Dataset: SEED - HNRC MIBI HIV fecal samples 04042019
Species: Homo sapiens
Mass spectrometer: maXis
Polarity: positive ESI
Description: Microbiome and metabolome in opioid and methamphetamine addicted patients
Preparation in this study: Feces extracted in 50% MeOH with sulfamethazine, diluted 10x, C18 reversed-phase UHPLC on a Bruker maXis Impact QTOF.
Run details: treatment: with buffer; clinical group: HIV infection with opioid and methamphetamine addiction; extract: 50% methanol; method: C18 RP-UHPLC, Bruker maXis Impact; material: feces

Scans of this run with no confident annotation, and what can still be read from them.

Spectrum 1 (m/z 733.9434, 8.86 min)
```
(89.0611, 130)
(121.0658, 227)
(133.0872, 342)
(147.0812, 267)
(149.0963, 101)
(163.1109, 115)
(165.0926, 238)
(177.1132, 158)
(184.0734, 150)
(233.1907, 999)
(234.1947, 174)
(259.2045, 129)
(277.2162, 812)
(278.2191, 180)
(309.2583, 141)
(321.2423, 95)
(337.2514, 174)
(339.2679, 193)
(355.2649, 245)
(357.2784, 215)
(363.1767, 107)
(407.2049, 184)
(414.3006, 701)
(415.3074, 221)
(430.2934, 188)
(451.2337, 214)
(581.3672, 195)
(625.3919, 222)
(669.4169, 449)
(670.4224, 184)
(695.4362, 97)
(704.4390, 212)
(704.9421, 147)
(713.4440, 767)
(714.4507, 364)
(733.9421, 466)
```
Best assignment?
Low-mass fragments fit 165.0926 C10H13O2+, 121.0658 C8H9O+, 89.0611 C4H9O2+.

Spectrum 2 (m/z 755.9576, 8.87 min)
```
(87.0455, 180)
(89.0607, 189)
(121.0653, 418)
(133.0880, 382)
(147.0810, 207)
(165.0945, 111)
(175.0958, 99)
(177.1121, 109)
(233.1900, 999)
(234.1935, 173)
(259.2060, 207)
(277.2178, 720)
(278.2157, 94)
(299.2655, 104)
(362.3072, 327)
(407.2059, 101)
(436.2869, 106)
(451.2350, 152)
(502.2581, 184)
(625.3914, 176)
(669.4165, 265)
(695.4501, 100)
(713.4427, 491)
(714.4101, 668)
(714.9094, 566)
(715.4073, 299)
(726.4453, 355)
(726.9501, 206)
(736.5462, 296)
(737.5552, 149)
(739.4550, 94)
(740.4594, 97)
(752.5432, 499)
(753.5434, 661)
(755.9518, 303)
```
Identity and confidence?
Low-mass fragments fit 89.0607 C4H9O2+, 87.0455 C4H7O2+. Commonly read as 89.0607 (polyethylene glycol unit), though other structures fit.

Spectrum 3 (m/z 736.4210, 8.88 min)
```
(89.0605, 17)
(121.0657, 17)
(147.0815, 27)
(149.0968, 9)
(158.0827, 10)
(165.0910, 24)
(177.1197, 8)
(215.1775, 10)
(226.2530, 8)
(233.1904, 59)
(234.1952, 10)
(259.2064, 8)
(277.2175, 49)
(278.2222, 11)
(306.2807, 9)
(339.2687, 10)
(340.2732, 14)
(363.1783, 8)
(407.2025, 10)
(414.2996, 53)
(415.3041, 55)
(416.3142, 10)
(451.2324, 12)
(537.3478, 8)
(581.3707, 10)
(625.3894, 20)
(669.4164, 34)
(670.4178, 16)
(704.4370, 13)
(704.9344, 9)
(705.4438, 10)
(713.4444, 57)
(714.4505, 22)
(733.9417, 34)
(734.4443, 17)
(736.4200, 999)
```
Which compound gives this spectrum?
Low-mass fragments fit 158.0827 C7H12NO3+, 121.0657 C8H9O+, 89.0605 C4H9O2+. Commonly read as 89.0605 (polyethylene glycol unit), though other structures fit.

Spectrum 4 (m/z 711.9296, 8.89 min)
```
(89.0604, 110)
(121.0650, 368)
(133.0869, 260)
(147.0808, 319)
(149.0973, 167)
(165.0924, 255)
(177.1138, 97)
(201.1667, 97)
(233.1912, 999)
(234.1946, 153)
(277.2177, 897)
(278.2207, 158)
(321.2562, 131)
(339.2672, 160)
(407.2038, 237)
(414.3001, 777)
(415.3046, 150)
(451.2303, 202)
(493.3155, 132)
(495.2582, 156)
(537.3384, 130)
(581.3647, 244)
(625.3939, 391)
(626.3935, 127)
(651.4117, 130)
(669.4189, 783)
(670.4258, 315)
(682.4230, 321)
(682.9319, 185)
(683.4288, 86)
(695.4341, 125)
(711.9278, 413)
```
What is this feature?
Low-mass fragments fit 149.0973 C10H13O+, 89.0604 C4H9O2+.

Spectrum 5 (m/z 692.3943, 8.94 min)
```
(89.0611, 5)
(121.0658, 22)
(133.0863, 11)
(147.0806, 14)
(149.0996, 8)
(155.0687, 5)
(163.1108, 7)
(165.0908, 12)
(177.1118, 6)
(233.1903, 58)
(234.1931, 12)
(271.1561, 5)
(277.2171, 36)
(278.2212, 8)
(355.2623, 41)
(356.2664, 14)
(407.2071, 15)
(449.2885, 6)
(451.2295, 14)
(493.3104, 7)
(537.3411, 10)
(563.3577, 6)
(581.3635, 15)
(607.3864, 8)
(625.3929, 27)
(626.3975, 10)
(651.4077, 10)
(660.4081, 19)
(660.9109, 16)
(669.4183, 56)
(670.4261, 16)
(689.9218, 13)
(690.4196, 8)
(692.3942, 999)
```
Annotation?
Low-mass fragments fit 121.0658 C8H9O+, 89.0611 C4H9O2+.

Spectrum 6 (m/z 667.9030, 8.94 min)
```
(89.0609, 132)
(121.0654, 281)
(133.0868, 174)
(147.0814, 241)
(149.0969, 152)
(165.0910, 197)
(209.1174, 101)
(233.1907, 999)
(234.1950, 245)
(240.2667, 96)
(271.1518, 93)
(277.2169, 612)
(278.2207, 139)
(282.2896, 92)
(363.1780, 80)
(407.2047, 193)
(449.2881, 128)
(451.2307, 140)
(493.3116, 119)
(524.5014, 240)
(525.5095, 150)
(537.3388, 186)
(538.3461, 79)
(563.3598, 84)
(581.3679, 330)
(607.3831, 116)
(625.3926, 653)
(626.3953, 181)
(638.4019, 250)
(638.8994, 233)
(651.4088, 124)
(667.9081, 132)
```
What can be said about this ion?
Low-mass fragments fit 89.0609 C4H9O2+.

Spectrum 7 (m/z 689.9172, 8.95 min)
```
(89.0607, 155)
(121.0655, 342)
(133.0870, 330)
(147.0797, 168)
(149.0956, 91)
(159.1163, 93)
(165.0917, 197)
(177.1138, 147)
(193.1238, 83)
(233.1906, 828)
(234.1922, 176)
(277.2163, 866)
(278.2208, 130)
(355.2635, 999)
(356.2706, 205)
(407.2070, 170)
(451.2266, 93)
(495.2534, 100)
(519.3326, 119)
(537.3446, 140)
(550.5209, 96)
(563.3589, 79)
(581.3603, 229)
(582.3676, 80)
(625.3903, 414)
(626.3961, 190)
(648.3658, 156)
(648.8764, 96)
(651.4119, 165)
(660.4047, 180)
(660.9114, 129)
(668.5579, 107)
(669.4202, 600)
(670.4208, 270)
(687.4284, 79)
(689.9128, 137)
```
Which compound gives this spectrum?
Low-mass fragments fit 89.0607 C4H9O2+. Commonly read as 89.0607 (polyethylene glycol unit), though other structures fit.

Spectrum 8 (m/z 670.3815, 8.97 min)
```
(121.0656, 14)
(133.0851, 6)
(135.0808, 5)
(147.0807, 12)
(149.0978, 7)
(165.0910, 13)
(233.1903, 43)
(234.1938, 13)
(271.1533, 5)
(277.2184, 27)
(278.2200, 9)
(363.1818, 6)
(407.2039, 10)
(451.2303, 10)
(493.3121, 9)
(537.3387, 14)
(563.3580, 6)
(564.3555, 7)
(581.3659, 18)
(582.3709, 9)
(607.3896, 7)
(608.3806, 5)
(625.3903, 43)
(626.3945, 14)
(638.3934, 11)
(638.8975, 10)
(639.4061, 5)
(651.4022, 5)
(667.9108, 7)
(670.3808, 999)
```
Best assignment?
Low-mass fragments fit 149.0978 C10H13O+, 121.0656 C8H9O+.

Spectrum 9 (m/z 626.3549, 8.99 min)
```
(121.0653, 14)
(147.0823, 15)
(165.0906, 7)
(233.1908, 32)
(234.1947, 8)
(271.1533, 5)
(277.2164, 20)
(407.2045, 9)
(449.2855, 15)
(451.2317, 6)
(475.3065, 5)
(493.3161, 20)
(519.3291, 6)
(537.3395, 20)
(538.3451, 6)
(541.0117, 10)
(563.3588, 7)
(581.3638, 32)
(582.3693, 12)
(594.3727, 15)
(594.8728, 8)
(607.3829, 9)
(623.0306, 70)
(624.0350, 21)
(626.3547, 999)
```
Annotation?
Ion formula probably C32H52NO11+. This scan alone may not settle the call.

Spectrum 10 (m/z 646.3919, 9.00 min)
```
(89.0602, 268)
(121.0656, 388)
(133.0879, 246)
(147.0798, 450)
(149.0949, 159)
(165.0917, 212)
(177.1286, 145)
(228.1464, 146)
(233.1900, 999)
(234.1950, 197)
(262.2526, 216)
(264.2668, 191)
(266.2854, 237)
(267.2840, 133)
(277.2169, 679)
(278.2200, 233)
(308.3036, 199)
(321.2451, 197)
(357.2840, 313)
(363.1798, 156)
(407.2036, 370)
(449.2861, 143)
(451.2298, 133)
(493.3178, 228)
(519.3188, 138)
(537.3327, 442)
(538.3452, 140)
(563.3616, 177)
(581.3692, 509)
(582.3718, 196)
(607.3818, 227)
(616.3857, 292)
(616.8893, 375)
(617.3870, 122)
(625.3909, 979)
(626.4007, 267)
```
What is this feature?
Losses from the precursor: CH2O to 616.3857. Low-mass fragments fit 121.0656 C8H9O+, 89.0602 C4H9O2+. Commonly read as 89.0602 (polyethylene glycol unit), though other structures fit.

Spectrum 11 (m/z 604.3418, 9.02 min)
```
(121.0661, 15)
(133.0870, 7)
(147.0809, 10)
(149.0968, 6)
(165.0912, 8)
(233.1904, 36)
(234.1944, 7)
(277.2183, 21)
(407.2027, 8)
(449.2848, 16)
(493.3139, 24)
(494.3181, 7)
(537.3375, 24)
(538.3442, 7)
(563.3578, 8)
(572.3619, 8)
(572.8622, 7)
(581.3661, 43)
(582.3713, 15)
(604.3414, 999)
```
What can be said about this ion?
Low-mass fragments fit 121.0661 C8H9O+.

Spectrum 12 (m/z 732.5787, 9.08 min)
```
(135.1185, 25)
(147.1184, 29)
(149.1346, 27)
(158.0827, 59) = C7H12NO3+
(161.1324, 33)
(164.9203, 38)
(184.0740, 22)
(189.1297, 23)
(201.1655, 40) = C15H21+
(203.1430, 29)
(211.1480, 33)
(215.1782, 64)
(225.1653, 29)
(229.1601, 45) = C16H21O+
(229.1943, 35)
(233.1893, 19)
(243.1753, 31)
(243.2096, 28)
(252.1599, 20)
(257.1914, 28)
(266.2846, 143) = C18H36N+
(304.1904, 42)
(306.2048, 16)
(308.3064, 110)
(309.3115, 39)
(318.2053, 29)
(321.2597, 71) = C24H33+
(332.2233, 23)
(339.2688, 216) = C24H35O+
(340.2717, 58)
(341.2736, 17)
(414.3007, 999) = C26H40NO3+
(415.3040, 322)
(416.3098, 46)
(432.3123, 22)
(729.4802, 17)
```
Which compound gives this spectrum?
Ion C44H78NO7+, likely [M+H]+ of C44H77NO7; structure open. This scan alone may not settle the call.
Possible structures for C44H77NO7 [M+H]+ (probability): CCCCCCC(O)CCCCCCCCCCC(=O)OC1CCC2(C)C(CCC3C2CC(O)C2(C)C(C(C)CCC(=O)NCC(=O)O)CCC32)C1 (in silico): 0.13; not listed: 0.87

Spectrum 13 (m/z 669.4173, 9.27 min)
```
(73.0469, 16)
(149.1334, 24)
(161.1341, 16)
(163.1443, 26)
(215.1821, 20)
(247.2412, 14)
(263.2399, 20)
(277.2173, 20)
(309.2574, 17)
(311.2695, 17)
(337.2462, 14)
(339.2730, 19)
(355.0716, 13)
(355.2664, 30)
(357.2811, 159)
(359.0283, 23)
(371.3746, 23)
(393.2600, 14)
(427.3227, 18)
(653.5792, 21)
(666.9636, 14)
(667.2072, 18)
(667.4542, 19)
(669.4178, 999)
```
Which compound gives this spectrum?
Reads as siloxane background ion. This scan alone may not settle the call.

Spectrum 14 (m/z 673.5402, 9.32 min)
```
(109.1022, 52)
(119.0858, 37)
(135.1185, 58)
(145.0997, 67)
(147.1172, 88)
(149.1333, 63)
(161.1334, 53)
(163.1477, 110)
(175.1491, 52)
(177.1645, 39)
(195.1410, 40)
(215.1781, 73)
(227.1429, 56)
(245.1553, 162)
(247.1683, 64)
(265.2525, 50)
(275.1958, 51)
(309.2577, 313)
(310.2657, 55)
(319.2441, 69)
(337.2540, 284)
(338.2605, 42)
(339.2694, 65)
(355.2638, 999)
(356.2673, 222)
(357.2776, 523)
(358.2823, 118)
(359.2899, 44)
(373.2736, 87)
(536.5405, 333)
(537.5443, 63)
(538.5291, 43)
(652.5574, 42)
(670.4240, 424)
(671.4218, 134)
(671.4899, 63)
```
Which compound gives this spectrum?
Ion formula probably C42H73O6+.

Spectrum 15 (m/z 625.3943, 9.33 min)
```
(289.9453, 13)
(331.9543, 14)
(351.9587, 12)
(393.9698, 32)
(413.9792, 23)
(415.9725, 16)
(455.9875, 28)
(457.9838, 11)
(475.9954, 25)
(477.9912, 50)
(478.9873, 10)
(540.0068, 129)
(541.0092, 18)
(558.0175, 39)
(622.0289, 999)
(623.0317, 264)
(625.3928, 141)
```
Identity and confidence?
The ion is C32H58NaO10+. This ion alone may not settle the call. Some main peaks are unassigned, so the spectrum may be mixed.
